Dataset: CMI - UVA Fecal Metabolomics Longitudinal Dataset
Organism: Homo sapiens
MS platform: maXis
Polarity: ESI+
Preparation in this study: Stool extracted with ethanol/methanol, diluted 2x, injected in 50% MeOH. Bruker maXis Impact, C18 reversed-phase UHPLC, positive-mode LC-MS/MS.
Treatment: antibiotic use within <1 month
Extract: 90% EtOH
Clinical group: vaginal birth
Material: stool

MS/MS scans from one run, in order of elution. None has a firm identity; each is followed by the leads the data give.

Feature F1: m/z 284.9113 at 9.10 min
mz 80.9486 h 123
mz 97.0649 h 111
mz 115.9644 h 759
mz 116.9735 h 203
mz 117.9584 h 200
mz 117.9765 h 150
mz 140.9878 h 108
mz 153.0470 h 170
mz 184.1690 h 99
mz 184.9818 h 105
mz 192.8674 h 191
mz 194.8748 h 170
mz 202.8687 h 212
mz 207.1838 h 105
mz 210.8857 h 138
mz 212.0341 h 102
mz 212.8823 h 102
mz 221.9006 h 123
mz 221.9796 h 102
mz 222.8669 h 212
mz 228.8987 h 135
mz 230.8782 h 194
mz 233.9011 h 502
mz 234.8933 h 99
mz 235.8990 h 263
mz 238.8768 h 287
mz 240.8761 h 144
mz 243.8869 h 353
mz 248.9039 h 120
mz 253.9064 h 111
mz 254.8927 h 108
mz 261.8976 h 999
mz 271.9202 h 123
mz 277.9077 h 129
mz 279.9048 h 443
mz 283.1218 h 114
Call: Reads as inorganic or metal-containing ion.

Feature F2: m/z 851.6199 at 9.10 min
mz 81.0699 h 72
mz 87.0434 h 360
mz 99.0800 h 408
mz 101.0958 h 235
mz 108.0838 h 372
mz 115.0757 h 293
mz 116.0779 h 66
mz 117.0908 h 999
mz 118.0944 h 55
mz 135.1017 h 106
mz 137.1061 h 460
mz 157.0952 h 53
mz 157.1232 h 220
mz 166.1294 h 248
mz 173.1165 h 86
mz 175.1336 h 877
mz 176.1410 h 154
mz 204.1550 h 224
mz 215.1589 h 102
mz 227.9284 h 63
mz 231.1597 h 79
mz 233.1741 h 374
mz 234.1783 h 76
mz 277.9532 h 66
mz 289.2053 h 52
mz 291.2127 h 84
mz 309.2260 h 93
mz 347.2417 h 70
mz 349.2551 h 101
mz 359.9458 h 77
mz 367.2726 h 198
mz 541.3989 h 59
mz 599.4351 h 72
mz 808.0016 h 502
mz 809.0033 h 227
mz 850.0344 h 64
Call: Fragments with one fitting formula: 173.1165 C9H17O3+, 135.1017 C6H15O3+, 117.0908 C6H13O2+, 101.0958 C6H13O+, 99.0800 C6H11O+, 87.0434 C4H7O2+, 81.0699 C6H9+. No confident formula. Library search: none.

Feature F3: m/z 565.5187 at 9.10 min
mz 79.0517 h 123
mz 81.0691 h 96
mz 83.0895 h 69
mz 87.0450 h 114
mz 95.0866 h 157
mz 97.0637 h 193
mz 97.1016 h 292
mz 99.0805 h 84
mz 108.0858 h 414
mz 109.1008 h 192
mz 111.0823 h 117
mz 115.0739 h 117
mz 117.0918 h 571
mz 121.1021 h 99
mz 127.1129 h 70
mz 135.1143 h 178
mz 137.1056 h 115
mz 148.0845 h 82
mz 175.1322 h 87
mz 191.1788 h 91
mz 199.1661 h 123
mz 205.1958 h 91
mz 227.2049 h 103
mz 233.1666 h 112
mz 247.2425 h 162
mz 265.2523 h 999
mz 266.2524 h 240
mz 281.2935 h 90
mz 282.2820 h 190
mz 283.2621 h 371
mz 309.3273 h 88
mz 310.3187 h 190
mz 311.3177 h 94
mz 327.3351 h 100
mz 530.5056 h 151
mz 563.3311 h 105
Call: Best ion formula, uncertain: C36H69O4+. This scan alone may not settle the call.

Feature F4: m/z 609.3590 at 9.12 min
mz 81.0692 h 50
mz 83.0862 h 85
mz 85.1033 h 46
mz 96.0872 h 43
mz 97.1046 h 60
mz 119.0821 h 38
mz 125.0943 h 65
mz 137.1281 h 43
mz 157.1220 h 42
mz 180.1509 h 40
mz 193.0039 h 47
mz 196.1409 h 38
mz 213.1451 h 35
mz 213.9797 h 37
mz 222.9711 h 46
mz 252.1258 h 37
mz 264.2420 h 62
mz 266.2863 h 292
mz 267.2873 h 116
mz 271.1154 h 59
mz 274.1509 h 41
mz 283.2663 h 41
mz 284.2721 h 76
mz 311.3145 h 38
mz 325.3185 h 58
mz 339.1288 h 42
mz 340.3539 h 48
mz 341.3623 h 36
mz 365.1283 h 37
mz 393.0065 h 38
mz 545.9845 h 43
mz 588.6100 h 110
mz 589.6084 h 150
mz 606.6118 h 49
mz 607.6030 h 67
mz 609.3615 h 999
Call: Fragments with one fitting formula: 157.1220 C9H17O2+, 81.0692 C6H9+. No confident formula. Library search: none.

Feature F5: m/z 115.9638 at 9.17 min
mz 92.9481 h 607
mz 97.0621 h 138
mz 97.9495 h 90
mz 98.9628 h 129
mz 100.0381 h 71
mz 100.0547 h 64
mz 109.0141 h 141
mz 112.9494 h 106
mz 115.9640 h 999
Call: Reads as inorganic or metal-containing ion. This scan alone may not settle the call.

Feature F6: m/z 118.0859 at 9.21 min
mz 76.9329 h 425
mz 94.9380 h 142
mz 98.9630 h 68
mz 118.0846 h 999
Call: Best ion formula, uncertain: C5H12NO2+. This scan alone may not settle the call.

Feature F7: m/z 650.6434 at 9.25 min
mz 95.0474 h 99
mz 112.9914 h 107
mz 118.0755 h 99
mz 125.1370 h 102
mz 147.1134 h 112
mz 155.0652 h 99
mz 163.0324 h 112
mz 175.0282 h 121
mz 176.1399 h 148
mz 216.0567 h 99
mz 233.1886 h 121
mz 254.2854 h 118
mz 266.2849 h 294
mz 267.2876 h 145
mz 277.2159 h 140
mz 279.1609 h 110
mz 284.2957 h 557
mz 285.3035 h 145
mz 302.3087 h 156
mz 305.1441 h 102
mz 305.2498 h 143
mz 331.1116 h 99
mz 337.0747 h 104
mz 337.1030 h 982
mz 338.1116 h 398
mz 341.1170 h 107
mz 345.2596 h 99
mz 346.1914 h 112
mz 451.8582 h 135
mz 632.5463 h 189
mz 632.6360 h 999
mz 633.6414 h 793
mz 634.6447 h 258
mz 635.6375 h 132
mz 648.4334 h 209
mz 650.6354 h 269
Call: The ion is C42H84NO3+. This scan alone may not settle the call.

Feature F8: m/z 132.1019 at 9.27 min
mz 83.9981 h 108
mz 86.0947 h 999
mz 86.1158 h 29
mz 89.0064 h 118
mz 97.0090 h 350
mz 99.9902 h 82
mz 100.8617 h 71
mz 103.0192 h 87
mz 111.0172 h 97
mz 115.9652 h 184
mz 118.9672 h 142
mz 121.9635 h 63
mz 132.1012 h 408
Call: The ion is C6H14NO2+. This scan alone may not settle the call.
